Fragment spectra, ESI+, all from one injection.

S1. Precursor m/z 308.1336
244.1177 999 C11H18NO5+ loss of CH2O2 + H2O
120.0812 553 C8H10N+
132.0800 489 C9H10N+
151.0746 431 C9H11O2+
264.1229 386
84.0806 371 C5H10N+
110.0701 336
272.1126 269 C12H18NO6+ loss of 2 H2O
226.1083 252
97.0280 238 C5H5O2+
Result: Composition C12H22NO8+; not identified further. A better scan would help confirm this. (p = 0.96). It comes off at 0.4 min.

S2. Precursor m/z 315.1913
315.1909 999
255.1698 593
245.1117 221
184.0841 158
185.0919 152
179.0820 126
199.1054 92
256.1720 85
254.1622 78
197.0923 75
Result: Mass differences fit C2H4O2 to 255.1698. Ranked ion formulas (unconfirmed): C15H27N2O5+ (score 0.29, explains 73%). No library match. It comes off at 0.4 min.

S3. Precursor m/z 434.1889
434.1881 999 C17H32N5O4S2+ precursor
169.0967 631 C8H13N2O2+
201.0699 329
127.0862 211 C6H11N2O+
392.1800 180
323.1570 162
257.1966 147 C12H25N4O2+
416.1770 136 C17H30N5O3S2+ loss of H2O
374.1676 132
183.1125 126 C9H15N2O2+
Result: Likely formula C17H31N5O4S2 ([M+H]+, ion C17H32N5O4S2+). A better scan would help confirm this. (p = 0.79). It comes off at 0.4 min.

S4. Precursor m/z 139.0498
93.0444 999 C5H5N2+ loss of CH2O2
137.0454 544
121.0390 498 C6H5N2O+ loss of H2O
110.0347 425
119.0347 403
95.0596 203 C5H7N2+ loss of CO2
81.0445 185 C4H5N2+ loss of C2H2O2
139.0497 154
94.0433 99
82.0397 58
Result: Likely Urocanic acid, O=C(O)C=Cc1cnc[nH]1 (C6H6N2O2, [M+H]+). (p = 0.83). It comes off at 0.3 min.
Possible structures for C6H6N2O2 [M+H]+ (probability): Urocanic acid, O=C(O)C=Cc1cnc[nH]1: 0.83 | 2-(1H-pyrimidin-6-ylidene)acetic acid, O=C(O)C=C1C=CN=CN1: 0.06 | not listed: 0.11

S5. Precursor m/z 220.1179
122.0570 999
124.0739 237
98.0235 199 C4H4NO2+
95.0492 180 C6H7O+
120.0805 96 C8H10N+
90.0542 91 C3H8NO2+
84.0793 91
130.0648 91 C9H8N+ loss of H10O5
184.0976 74
96.0792 70
Result: [M+H]+ of C9H17NO5; best candidate, uncertain: pantothenic acid, CC(C)(CO)C(O)C(=O)NCCC(=O)O. (p = 0.63). It comes off at 0.5 min.
Possible structures for C9H17NO5 [M+H]+ (probability): pantothenic acid, CC(C)(CO)C(O)C(=O)NCCC(=O)O: 0.63 | 3-[(3,5-dihydroxy-3-methylpentanoyl)amino]propanoic acid, CC(O)(CCO)CC(=O)NCCC(=O)O: 0.06 | 3-[(2,4-dihydroxy-4-methylpentanoyl)amino]propanoic acid, CC(C)(O)CC(O)C(=O)NCCC(=O)O: 0.05 | 2-[(2,4-dihydroxy-4-methylpentanoyl)amino]propanoic acid, CC(NC(=O)C(O)CC(C)(C)O)C(=O)O: 0.04 | not listed: 0.22

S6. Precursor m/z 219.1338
122.0573 999
86.0956 200 C5H12N+
124.0759 118 C7H10NO+ loss of C2H9NO3
132.1009 81 C6H14NO2+ loss of C3H5NO2
137.0598 77 C8H9O2+ loss of CH10N2O2
130.0665 68
123.0621 59
119.0518 51
132.0464 49
90.0545 43 C3H8NO2+
Result: Likely formula C9H18N2O4 ([M+H]+, ion C9H19N2O4+). (p = 0.77). It comes off at 0.5 min.

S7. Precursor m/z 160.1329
160.1325 999 C8H18NO2+ precursor
86.0961 996 C5H12N+ loss of C3H6O2
101.0595 497 C5H9O2+ loss of C3H9N
158.1180 426
83.0498 337 C5H7O+ loss of C3H11NO
84.0806 148 C5H10N+ loss of C3H8O2
70.0677 128
142.1216 123 C8H16NO+ loss of H2O
96.0812 101 C6H10N+ loss of C2H8O2
148.9583 100
Result: Composition C8H18NO2+; not identified further. A better scan would help confirm this. (p = 0.97). It comes off at 0.3 min.
Possible structures for C8H18NO2 [M]+ (probability): (2-hydroxy-4-oxopentyl)-trimethylazanium, CC(=O)CC(O)C[N+](C)(C)C: 0.28 | not listed: 0.72

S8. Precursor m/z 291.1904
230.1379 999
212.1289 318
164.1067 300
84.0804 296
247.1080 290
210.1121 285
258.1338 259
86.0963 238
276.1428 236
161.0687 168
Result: By mass alone: 86.0963 C5H12N+, 84.0804 C5H10N+. Often a marker: 86.0963 (leucine or isoleucine immonium), 84.0804 (lysine or pipecolate immonium); isomers are possible. No formula scored well. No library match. It comes off at 0.4 min.

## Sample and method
Source: Homo sapiens
Mass spectrometer: maXis
Preparation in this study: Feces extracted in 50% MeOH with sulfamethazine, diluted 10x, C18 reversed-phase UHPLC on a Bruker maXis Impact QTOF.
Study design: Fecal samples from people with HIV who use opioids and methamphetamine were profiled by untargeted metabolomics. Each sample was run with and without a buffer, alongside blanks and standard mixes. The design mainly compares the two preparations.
Treatment: no buffer
Extract: 50% methanol
Clinical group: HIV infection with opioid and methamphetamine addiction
Method: C18 RP-UHPLC, Bruker maXis Impact
Material: feces
Study: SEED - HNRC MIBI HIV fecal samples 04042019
Tags: CMI, SEED, HIV, fecal, Human
